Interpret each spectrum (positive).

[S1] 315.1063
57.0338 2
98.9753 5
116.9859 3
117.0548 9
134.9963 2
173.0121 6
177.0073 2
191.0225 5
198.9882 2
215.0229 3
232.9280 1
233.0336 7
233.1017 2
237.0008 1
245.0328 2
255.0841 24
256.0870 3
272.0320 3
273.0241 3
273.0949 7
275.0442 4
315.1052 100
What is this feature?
Tentative composition C12H20NaO8+. A better scan would help confirm this. RT = 95 s

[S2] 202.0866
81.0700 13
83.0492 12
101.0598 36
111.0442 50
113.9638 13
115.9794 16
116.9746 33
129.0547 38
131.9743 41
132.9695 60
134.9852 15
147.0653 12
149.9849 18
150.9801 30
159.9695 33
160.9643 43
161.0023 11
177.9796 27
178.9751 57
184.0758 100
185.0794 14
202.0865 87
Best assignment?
Precursor loses H2O to 184.0758. By mass alone: 83.0492 C5H7O+, 81.0700 C6H9+. No confident formula. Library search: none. RT = 89 s

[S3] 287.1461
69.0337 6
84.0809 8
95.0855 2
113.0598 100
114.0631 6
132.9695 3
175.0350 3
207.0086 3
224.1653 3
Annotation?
By mass alone: 84.0809 C5H10N+, 69.0337 C4H5O+. No confident formula. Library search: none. RT = 102 s

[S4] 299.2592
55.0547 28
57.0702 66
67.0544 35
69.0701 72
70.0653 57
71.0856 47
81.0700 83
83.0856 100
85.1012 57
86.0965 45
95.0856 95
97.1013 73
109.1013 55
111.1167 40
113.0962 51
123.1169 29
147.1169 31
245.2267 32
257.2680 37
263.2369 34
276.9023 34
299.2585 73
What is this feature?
Precursor loses 3 H2O to 245.2267. By mass alone: 123.1169 C9H15+, 113.0962 C7H13O+, 111.1167 C8H15+, 109.1013 C8H13+, 97.1013 C7H13+, 95.0856 C7H11+, 86.0965 C5H12N+, 85.1012 C6H13+, 83.0856 C6H11+, 81.0700 C6H9+, 71.0856 C5H11+, 70.0653 C4H8N+, 69.0701 C5H9+, 67.0544 C5H7+, 57.0702 C4H9+, 55.0547 C4H7+. No confident formula. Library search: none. RT = 127 s

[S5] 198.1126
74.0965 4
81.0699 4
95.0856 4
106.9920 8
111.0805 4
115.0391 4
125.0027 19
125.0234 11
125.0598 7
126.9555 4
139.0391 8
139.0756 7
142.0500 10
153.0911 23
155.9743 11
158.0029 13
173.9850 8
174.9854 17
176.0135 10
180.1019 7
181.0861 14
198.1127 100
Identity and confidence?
Tentative composition C10H16NO3+. Confidence 0.76. RT = 116 s.
Annotated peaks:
  74.0965 C4H12N+
  81.0699 C6H9+
  95.0856 C7H11+
  111.0805 C7H11O+
  115.0391 C5H7O3+
  125.0234 C6H5O3+
  125.0598 C7H9O2+
  139.0391 C7H7O3+
  139.0756 C8H11O2+
  142.0500 C6H8NO3+
  153.0911 C9H13O2+
  180.1019 C10H14NO2+
  181.0861 C10H13O3+
  198.1127 C10H16NO3+ (precursor)

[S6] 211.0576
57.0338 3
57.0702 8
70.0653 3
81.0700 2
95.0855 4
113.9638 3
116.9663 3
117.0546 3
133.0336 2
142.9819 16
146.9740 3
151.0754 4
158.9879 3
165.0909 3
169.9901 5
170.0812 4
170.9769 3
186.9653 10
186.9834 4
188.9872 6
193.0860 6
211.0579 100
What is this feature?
By mass alone: 117.0546 C5H9O3+, 81.0700 C6H9+, 57.0702 C4H9+, 57.0338 C3H5O+. No confident formula. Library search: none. RT = 91 s

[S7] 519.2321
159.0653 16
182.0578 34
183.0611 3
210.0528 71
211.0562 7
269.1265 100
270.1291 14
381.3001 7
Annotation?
By mass alone: 159.0653 C7H11O4+. No confident formula. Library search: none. RT = 123 s

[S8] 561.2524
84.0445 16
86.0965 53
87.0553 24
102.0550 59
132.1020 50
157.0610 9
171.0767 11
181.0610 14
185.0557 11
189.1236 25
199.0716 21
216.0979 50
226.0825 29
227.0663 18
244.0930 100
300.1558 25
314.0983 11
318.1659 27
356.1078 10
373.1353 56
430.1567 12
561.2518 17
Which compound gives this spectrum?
Tentative composition C22H37N6O11+. Confidence 0.51. RT = 126 s.
Annotated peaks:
  84.0445 C4H6NO+
  86.0965 C5H12N+
  87.0553 C3H7N2O+
  102.0550 C4H8NO2+
  132.1020 C6H14NO2+
  157.0610 C6H9N2O3+
  171.0767 C7H11N2O3+
  181.0610 C8H9N2O3+
  185.0557 C7H9N2O4+
  189.1236 C8H17N2O3+
  199.0716 C8H11N2O4+
  216.0979 C8H14N3O4+
  226.0825 C9H12N3O4+
  227.0663 C9H11N2O5+
  244.0930 C9H14N3O5+
  300.1558 C13H22N3O5+
  314.0983 C12H16N3O7+
  318.1659 C13H24N3O6+
  373.1353 C14H21N4O8+
  430.1567 C16H24N5O9+
  561.2518 C22H37N6O11+ (precursor)

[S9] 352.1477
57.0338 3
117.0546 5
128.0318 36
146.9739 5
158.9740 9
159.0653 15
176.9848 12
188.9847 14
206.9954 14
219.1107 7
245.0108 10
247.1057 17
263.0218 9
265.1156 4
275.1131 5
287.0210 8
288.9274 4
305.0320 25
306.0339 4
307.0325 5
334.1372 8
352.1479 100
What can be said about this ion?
Tentative composition C14H23N3NaO6+. RT = 119 s

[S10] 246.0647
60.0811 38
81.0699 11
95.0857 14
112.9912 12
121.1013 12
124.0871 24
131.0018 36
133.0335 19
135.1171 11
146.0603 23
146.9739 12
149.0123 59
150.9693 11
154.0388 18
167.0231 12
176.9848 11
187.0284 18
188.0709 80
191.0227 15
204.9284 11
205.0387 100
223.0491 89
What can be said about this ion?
By mass alone: 124.0871 C6H10N3+, 95.0857 C7H11+, 81.0699 C6H9+, 60.0811 C3H10N+. No confident formula. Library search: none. RT = 118 s

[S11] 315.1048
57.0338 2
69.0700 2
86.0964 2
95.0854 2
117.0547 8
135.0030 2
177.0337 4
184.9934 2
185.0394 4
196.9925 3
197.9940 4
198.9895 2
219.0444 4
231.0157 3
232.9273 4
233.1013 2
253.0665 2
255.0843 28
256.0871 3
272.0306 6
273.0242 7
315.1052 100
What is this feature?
C12H20NaO8+; most likely C12H20O8 as [M+Na]+. No structure assigned. RT = 131 s

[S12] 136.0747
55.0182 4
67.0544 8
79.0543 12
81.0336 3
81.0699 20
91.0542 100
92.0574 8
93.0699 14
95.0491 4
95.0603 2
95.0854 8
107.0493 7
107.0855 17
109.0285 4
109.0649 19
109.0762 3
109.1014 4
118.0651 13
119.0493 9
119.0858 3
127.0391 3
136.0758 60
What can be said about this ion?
Precursor loses H2O to 118.0651, HCN to 109.0649, HNCO to 93.0699, CH3NO to 91.0542. By mass alone: 118.0651 C8H8N+, 109.0649 C7H9O+, 107.0493 C7H7O+, 93.0699 C7H9+, 91.0542 C7H7+, 81.0699 C6H9+, 79.0543 C6H7+, 67.0544 C5H7+. No confident formula. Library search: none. RT = 83 s

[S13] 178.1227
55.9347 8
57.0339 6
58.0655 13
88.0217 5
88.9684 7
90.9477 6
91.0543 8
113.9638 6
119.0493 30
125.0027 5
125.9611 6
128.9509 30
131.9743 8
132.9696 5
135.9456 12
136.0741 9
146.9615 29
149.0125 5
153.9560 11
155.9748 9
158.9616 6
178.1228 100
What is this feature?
C11H16NO+; most likely C11H16NO as [M]+. No structure assigned. RT = 98 s

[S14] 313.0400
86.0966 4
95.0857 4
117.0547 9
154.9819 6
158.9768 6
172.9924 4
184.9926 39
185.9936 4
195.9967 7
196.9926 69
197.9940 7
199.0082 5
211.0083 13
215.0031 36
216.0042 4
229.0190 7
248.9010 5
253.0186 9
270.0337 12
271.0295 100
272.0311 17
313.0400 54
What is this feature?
Likely iron adduct ion: FeC9H21O6S+. Confidence 0.68. RT = 117 s

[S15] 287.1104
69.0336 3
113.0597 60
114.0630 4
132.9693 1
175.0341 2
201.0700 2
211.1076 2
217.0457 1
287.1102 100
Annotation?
By mass alone: 113.0597 C6H9O2+, 69.0336 C4H5O+. Ranked ion formulas (unconfirmed): C17H19O2S+ 0.23; C11H20NaO7+ 0.18. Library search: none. RT = 85 s

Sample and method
Source: Baboon
Instrument: Q Exactive
Preparation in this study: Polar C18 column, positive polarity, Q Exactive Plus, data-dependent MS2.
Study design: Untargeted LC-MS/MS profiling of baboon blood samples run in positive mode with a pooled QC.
Material: blood
Method: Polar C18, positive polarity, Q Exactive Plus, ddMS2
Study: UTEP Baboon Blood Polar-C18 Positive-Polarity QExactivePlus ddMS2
